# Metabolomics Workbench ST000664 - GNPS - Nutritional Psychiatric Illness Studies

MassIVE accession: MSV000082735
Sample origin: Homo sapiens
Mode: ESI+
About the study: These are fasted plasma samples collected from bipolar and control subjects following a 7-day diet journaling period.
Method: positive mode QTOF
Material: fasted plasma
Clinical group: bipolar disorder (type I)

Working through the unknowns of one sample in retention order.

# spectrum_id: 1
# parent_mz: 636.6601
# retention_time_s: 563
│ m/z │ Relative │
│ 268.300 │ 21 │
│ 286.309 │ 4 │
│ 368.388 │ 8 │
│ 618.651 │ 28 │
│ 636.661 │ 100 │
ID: Ion formula C42H86NO2+; adduct and structure open.

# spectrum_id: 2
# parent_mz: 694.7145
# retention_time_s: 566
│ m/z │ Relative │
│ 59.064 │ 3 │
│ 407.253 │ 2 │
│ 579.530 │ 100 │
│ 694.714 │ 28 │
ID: Likely inorganic or metal-containing ion. Estimated probability 0.80.

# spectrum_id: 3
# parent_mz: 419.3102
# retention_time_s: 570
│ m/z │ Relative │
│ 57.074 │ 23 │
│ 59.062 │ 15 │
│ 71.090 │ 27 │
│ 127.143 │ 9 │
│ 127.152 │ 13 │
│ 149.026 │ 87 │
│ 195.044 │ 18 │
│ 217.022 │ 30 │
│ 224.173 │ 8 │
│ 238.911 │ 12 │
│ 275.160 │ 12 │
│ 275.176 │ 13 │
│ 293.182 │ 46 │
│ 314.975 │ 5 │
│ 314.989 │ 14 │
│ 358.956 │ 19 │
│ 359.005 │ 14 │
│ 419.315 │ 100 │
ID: Best ion formula, uncertain: C26H43O4+. This scan alone may not settle the call. Much of the strong signal is not assigned to this ion.

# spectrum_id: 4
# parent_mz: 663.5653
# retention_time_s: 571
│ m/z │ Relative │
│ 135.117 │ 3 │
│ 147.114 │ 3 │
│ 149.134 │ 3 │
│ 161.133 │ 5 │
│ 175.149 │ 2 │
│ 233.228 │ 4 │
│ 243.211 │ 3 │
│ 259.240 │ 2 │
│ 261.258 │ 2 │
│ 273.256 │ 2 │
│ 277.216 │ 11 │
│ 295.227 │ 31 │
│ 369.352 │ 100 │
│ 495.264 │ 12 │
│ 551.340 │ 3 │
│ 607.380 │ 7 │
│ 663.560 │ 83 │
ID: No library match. Candidate ion formulas, none certain: C40H75N2O5+ 0.13.

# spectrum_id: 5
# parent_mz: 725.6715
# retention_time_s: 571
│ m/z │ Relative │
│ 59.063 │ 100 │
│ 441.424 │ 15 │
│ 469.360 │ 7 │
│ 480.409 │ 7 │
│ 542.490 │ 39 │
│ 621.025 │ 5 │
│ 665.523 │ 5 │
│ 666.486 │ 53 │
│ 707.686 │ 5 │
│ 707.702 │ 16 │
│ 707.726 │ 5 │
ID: Best ion formula, uncertain: C44H89N2O5+. This ion alone may not settle the call.

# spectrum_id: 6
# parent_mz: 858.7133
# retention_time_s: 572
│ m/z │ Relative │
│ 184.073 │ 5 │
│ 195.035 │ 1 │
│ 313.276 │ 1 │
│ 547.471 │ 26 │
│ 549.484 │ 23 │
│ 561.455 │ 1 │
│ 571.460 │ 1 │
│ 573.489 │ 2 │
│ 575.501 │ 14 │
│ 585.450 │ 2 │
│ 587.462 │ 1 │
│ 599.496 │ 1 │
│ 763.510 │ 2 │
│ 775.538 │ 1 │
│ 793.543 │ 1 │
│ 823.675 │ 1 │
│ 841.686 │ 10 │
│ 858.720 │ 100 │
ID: Best ion formula, uncertain: C53H96NO7+.
Fragment ions: 858.720 C53H96NO7+ precursor | 585.450 C37H61O5+ | 575.501 C37H67O4+ | 573.489 C37H65O4+ | 561.455 C35H61O5+ | 547.471 C35H63O4+ | 184.073 C9H12O4+•

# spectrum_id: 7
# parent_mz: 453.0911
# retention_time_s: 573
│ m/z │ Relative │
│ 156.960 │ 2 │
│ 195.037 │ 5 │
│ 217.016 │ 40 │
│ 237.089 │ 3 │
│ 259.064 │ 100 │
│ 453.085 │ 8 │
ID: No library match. Candidate ion formulas, none certain: C17H22N2NaO9S+ 0.08.

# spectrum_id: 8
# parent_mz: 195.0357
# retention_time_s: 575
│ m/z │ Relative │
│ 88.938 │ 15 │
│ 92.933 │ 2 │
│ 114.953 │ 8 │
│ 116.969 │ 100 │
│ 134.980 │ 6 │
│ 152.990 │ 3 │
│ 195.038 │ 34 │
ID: Likely inorganic or metal-containing ion. Estimated probability 0.80.

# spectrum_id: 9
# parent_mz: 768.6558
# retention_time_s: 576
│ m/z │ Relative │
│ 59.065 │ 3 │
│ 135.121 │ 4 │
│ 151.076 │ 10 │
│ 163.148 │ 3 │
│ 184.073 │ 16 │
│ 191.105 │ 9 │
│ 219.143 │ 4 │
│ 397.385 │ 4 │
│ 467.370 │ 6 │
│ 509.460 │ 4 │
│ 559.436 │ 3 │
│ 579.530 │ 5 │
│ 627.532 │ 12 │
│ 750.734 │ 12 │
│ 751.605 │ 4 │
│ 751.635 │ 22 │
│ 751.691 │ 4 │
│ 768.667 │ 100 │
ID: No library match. Formula: undetermined. Mass differences fit NH3 to 751.635.

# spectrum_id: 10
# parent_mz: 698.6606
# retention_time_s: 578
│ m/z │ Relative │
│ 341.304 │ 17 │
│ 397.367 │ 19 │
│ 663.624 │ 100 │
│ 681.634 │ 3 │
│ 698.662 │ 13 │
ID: Ion formula C43H88NO5+; adduct and structure open. This scan alone may not settle the call.

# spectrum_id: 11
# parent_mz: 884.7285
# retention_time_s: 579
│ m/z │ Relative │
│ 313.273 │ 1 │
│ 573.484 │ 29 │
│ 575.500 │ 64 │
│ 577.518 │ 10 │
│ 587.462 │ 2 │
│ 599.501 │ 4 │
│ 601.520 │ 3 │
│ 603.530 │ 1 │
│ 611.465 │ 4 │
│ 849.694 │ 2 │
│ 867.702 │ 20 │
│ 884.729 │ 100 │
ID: Ion formula C55H98NO7+; adduct and structure open.

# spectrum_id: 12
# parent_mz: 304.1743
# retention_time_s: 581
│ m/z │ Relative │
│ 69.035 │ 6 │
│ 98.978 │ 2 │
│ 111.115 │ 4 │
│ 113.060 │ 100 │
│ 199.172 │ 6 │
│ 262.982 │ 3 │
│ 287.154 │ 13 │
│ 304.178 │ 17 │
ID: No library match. Candidate ion formulas, none certain: C14H26NO6+ 0.18.

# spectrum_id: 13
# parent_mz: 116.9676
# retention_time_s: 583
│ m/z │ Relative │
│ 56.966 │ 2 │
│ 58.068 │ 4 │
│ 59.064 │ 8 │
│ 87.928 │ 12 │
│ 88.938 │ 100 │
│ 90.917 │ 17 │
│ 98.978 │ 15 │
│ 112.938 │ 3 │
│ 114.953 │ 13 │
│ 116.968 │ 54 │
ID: Likely inorganic or metal-containing ion. Estimated probability 0.80.

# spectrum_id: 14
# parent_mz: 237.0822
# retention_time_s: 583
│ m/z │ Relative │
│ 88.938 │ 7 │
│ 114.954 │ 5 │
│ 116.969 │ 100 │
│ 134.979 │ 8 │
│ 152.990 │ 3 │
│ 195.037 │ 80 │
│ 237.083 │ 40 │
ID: Likely calcium adduct ion: CaC8H21O3S+. Estimated probability 0.93.

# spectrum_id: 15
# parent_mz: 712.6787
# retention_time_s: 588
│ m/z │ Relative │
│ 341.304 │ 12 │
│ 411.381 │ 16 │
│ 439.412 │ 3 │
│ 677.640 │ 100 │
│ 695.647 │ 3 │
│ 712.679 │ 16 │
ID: Ion formula C44H90NO5+; adduct and structure open.

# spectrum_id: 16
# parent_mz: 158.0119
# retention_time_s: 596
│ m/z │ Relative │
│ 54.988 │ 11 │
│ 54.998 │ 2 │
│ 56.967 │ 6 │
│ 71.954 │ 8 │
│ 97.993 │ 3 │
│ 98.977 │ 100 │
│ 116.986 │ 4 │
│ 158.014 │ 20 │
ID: Likely inorganic or metal-containing ion. Estimated probability 0.80.

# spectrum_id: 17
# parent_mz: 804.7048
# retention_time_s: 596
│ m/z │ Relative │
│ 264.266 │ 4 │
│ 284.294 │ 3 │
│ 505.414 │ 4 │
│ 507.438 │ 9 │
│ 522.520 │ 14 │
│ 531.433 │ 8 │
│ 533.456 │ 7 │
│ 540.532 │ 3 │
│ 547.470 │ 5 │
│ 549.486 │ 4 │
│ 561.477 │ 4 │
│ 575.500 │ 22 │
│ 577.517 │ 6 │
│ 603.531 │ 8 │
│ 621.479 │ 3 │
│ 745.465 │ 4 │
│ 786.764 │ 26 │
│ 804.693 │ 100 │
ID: Best ion formula, uncertain: C50H94NO6+.

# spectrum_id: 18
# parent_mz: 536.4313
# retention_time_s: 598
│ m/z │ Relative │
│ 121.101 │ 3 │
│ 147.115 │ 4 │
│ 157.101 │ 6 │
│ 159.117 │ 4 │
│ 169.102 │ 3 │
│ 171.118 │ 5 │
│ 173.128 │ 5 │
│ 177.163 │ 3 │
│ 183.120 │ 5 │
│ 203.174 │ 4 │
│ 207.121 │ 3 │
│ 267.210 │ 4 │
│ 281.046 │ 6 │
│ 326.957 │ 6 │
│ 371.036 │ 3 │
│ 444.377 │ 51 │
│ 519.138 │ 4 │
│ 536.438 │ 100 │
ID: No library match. Formula: undetermined. Fragments with one fitting formula: 171.118 C13H15+, 169.102 C13H13+, 159.117 C12H15+, 157.101 C12H13+, 121.101 C9H13+.

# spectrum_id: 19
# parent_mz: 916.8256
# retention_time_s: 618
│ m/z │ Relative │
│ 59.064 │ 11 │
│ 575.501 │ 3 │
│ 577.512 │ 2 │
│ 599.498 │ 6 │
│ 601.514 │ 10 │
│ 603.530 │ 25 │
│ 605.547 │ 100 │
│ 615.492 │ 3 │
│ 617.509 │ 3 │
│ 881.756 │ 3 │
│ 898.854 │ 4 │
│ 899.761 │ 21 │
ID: Ion C58H110NO6+, likely [M+NH4]+ of C58H106O6; structure open. This scan alone may not settle the call. Estimated probability 0.88.
Fragment ions: 605.547 C39H73O4+

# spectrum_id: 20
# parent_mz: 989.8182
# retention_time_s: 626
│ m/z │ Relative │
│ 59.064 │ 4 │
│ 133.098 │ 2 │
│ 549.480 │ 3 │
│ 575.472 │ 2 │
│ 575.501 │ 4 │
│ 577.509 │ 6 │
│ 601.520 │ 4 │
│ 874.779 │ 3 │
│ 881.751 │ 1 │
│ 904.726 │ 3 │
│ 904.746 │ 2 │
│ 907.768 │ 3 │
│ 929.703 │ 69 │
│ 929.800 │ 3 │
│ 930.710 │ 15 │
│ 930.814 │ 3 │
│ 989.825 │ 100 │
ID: Best ion formula, uncertain: C63H109N2O6+. This ion alone may not settle the call.

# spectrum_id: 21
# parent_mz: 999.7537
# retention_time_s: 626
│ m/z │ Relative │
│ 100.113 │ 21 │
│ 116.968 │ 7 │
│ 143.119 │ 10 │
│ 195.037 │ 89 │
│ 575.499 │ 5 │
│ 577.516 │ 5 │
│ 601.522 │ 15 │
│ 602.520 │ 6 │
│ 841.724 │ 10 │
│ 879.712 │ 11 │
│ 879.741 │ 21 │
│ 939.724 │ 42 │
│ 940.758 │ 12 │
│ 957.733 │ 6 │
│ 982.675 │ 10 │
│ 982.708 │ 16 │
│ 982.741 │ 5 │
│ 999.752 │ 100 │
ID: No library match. Formula: undetermined. Fragments with one fitting formula: 143.119 C7H15N2O+, 100.113 C6H14N+.

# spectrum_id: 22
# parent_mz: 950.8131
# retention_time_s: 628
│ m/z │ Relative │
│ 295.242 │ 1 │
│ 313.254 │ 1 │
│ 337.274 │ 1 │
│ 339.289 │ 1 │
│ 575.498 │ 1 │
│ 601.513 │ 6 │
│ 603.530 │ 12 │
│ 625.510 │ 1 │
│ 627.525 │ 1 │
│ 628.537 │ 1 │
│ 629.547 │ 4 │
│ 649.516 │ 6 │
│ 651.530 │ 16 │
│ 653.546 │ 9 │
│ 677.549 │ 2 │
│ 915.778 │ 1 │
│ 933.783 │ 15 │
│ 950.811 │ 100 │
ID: Ion formula C61H108NO6+; adduct and structure open.

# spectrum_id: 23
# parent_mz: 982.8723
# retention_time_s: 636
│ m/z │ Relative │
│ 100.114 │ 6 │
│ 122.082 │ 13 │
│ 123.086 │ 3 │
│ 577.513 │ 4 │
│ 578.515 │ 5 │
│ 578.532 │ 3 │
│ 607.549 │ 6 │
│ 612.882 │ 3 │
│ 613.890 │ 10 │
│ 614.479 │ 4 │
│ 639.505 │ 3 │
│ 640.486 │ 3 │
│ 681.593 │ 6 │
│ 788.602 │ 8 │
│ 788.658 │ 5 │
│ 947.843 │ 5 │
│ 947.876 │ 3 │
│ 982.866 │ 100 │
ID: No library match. Formula: undetermined. Mass differences fit H2O + NH3 to 947.843. Fragments with one fitting formula: 122.082 C4H12NO3+.

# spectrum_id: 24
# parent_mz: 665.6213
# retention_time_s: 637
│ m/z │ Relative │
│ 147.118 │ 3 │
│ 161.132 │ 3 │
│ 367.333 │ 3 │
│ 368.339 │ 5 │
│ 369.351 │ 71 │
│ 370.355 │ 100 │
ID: Ion formula C46H81O2+; adduct and structure open.

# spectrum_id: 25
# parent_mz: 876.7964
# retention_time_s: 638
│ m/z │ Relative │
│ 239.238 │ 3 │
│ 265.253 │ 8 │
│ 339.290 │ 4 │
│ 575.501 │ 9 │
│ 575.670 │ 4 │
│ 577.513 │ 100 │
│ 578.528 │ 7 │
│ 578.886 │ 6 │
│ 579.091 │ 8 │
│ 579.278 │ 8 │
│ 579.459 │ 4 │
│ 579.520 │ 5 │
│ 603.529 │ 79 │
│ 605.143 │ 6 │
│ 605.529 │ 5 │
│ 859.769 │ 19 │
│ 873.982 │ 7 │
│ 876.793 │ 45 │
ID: Best ion formula, uncertain: C55H106NO6+. This spectrum alone may not be enough to confirm it.
